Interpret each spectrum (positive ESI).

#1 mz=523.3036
m/z 87.0469:0.115; 89.0600:1.000; 90.0632:0.106; 91.0494:0.077; 95.0504:0.100 <C6H7O+>; 111.0453:0.079 <C6H7O2+>; 113.0589:0.090 <C4H10NaO2+>; 133.0865:0.691; 155.0706:0.146 <C8H11O3+>; 173.0831:0.103; 177.1143:0.232; 239.1517:0.158; 243.1223:0.080 <C10H20NaO5+>; 283.1693:0.102 <C17H24NaO2+>; 287.1492:0.151; 327.2024:0.129; 331.1714:0.081; 500.2397:0.093.
Interpretation: Tentative composition C30H44NaO6+. Observed at 288 s.

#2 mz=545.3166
m/z 87.0449:0.122 <C4H7O2+>; 89.0610:1.000 <C4H9O2+>; 111.0445:0.108 <C6H7O2+>; 133.0873:0.875 <C6H13O3+>; 151.0984:0.087; 155.0720:0.126 <C8H11O3+>; 177.1130:0.413 <C8H17O4+>; 195.1249:0.173; 199.0968:0.070 <C10H15O4+>; 239.1496:0.216 <C10H23O6+>; 243.1248:0.157 <C12H19O5+>; 283.1766:0.146 <C12H27O7+>; 287.1466:0.158; 327.2011:0.123; 331.1769:0.094; 371.2282:0.077 <C16H35O9+>; 375.1985:0.084; 542.2796:0.099.
Interpretation: Tentative composition C24H49O13+. This scan alone may not settle the call. Observed at 290 s.

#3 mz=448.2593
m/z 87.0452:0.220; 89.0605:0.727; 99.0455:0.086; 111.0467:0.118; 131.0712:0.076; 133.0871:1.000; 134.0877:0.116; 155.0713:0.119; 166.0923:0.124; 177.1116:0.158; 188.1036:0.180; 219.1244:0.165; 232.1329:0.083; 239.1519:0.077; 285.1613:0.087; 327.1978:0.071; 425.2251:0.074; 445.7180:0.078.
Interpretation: By mass alone: 155.0713 C8H11O3+, 133.0871 C6H13O3+, 131.0712 C6H11O3+, 89.0605 C4H9O2+, 87.0452 C4H7O2+. Often a marker: 133.0871 (polyethylene glycol unit), 89.0605 (polyethylene glycol unit); isomers are possible. No formula scored well. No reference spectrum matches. Observed at 291 s.

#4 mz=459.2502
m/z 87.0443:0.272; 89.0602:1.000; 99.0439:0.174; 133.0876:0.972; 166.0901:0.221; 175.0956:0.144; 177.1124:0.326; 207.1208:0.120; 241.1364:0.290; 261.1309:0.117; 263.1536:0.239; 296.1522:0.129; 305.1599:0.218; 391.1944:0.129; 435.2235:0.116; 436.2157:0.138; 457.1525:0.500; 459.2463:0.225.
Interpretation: By mass alone: 89.0602 C4H9O2+, 87.0443 C4H7O2+. Often a marker: 89.0602 (polyethylene glycol unit); isomers are possible. No formula scored well. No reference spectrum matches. Observed at 292 s.

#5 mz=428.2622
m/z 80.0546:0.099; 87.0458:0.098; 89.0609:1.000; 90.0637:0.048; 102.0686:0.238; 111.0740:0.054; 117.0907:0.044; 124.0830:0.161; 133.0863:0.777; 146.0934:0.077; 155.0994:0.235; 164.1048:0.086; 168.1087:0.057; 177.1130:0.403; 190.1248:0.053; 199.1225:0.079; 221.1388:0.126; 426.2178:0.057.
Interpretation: By mass alone: 146.0934 C5H12N3O2+, 89.0609 C4H9O2+. Often a marker: 89.0609 (polyethylene glycol unit); isomers are possible. No formula scored well. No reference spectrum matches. Observed at 293 s.

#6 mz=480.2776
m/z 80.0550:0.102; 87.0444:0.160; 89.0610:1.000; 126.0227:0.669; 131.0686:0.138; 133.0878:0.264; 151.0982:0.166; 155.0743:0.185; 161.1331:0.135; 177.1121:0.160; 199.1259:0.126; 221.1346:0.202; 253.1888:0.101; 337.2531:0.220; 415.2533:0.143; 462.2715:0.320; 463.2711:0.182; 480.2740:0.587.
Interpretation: By mass alone: 161.1331 C12H17+, 87.0444 C4H7O2+. No formula scored well. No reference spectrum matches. Observed at 317 s.

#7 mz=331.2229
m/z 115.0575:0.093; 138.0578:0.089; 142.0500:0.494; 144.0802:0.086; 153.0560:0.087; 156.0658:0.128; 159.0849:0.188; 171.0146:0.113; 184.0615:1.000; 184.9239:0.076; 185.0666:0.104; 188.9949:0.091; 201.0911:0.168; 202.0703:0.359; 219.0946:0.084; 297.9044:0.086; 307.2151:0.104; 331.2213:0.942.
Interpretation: By mass alone: 142.0500 C6H8NO3+. No formula scored well. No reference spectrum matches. Observed at 331 s.

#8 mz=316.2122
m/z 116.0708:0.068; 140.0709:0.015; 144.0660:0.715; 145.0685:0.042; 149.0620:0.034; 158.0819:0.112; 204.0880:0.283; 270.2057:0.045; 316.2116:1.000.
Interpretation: Formula candidates: C16H30NO5+, score 0.91. The first would be C16H29NO5 as [M+H]+. Under C16H30NO5+: fragments: 204.0880 C8H14NO5+, 158.0819 C7H12NO3+, 144.0660 C6H10NO3+, 116.0708 C5H10NO2+. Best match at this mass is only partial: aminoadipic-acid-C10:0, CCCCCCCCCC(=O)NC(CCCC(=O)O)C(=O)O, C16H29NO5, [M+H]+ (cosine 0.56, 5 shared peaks). Observed at 333 s.

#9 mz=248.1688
m/z 81.0690:0.032; 83.0872:0.024; 93.0704:0.047 <C7H9+>; 95.0859:0.061 <C7H11+>; 97.0653:0.075 <C6H9O+>; 107.0869:0.035; 109.1035:0.043; 111.1158:0.040; 115.0770:0.039; 135.1169:0.307 <C10H15+>; 136.1185:0.057; 153.1286:0.322 <C10H17O+ (loss of C2H9NOS)>; 154.1354:0.023; 171.1394:0.163 <C10H19O2+ (loss of C2H7NS)>; 231.1423:1.000 <C12H23O2S+ (loss of NH3)>; 232.1455:0.105; 233.1376:0.027; 248.1665:0.122 <precursor>.
Interpretation: Tentative composition C12H26NO2S+. Observed at 336 s.

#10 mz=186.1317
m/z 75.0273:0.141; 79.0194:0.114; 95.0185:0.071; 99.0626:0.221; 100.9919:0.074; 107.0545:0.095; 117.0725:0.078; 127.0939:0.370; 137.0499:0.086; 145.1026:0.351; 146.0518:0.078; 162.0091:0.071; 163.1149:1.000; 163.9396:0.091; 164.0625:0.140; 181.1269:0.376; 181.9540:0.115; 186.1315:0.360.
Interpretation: No formula scored well. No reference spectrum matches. Observed at 337 s.

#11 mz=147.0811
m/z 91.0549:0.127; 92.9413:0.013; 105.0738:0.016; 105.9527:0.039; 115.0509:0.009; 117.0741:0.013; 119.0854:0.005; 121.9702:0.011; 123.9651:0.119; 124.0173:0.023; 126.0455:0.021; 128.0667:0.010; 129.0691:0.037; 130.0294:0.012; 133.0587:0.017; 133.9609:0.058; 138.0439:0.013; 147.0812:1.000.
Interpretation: Likely formula C10H10O ([M+H]+, ion C10H11O+). Observed at 338 s.

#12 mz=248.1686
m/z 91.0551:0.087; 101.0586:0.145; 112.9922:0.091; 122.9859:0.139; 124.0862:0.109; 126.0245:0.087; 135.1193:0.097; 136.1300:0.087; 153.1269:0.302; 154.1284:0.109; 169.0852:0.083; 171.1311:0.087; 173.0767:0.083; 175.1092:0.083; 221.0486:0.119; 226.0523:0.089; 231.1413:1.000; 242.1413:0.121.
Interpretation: Tentative composition C12H26NO2S+. This scan alone may not settle the call. Observed at 338 s.

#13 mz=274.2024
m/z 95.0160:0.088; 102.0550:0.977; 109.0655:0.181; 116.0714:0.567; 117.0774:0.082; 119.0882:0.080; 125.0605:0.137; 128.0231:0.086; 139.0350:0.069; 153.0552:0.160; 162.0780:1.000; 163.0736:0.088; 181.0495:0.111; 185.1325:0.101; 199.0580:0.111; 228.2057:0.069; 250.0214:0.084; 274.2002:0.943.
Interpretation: By mass alone: 116.0714 C5H10NO2+, 102.0550 C4H8NO2+. No formula scored well. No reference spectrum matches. Observed at 339 s.

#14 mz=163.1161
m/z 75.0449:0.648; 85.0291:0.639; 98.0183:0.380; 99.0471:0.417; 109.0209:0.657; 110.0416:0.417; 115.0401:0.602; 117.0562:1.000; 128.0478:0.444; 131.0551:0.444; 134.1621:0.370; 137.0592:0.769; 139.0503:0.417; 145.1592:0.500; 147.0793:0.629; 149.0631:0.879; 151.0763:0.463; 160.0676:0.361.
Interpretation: No formula scored well. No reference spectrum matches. Observed at 339 s.

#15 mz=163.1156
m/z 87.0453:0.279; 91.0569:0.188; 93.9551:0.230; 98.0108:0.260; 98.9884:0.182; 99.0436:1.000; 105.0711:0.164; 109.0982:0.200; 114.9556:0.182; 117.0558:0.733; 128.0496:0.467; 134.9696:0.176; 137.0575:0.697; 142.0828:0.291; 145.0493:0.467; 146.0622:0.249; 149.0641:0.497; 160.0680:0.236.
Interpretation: No formula scored well. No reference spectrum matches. Observed at 340 s.

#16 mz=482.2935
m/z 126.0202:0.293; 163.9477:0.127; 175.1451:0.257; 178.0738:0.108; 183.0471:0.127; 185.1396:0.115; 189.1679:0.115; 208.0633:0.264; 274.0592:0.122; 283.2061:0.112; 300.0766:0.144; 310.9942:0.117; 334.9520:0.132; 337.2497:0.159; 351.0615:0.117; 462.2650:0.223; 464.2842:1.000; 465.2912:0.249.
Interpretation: Precursor loses H2O to 464.2842. No formula scored well. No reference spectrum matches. Observed at 342 s.

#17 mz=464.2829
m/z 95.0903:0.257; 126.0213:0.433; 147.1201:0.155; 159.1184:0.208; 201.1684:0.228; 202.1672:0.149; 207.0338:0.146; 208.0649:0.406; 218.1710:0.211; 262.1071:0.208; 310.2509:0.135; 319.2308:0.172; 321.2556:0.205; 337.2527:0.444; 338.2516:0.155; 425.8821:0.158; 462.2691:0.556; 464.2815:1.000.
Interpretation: By mass alone: 159.1184 C12H15+. No formula scored well. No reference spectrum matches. Observed at 343 s.

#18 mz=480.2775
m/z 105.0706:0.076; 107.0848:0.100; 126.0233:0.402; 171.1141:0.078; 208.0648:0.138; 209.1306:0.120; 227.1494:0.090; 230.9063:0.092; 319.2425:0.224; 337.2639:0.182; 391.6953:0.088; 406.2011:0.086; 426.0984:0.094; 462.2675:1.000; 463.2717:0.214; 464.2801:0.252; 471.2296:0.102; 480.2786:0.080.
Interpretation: The ion is C26H42NO5S+. May be an in-source fragment. Observed at 345 s.

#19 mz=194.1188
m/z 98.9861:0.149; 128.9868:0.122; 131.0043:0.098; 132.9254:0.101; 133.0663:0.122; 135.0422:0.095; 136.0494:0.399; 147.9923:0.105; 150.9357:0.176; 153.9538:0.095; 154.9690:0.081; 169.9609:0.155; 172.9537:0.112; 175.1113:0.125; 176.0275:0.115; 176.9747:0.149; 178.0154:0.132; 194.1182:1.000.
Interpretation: Reads as inorganic or metal-containing ion. This scan alone may not settle the call. Observed at 348 s.

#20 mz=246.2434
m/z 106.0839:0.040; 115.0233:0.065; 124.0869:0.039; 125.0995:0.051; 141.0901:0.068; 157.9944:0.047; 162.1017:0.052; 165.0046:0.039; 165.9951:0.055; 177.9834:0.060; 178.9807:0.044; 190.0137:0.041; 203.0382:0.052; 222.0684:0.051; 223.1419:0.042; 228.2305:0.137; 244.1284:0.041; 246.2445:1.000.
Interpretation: Tentative composition C14H32NO2+. This scan alone may not settle the call. Observed at 350 s.

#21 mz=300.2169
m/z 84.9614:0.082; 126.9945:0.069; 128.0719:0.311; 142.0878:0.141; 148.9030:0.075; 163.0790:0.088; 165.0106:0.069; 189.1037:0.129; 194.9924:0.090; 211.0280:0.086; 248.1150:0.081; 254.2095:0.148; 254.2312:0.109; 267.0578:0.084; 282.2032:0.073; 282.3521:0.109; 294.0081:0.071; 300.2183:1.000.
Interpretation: The ion is C16H30NO4+. Observed at 350 s.

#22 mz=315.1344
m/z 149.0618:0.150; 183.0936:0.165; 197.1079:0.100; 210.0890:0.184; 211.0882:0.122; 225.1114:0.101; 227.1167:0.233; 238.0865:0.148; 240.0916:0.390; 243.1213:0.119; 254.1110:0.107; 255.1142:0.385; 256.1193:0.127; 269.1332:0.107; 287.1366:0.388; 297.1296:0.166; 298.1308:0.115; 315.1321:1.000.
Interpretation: Precursor loses C2H4O2 to 255.1142, C5H8O4 to 183.0936. No formula scored well. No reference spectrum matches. Observed at 350 s.

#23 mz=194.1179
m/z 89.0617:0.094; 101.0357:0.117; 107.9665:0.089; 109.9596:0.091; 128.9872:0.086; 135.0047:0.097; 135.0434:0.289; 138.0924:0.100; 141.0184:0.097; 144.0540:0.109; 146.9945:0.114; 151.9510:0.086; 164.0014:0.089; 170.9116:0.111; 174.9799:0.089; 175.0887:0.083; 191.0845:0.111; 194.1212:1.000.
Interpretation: By mass alone: 138.0924 C8H12NO+. No formula scored well. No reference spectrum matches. Observed at 351 s.

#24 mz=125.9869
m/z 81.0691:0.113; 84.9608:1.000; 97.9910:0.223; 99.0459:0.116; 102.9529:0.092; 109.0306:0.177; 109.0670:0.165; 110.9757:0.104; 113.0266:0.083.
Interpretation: Reads as inorganic or metal-containing ion. Observed at 351 s.

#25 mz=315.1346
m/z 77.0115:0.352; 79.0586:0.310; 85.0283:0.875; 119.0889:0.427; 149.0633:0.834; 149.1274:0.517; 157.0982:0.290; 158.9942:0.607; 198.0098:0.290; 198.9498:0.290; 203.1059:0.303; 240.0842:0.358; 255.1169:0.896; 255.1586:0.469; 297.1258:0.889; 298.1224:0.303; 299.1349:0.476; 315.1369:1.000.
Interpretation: Tentative composition C17H19N2O4+. This scan alone may not settle the call. Observed at 354 s.

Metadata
Organism or sample type: Mus musculus
Mass spectrometer: maXis 4G
Sample: material: peripheral blood plasma; setting: germ-free; extract: methanol; dose: undiluted
Data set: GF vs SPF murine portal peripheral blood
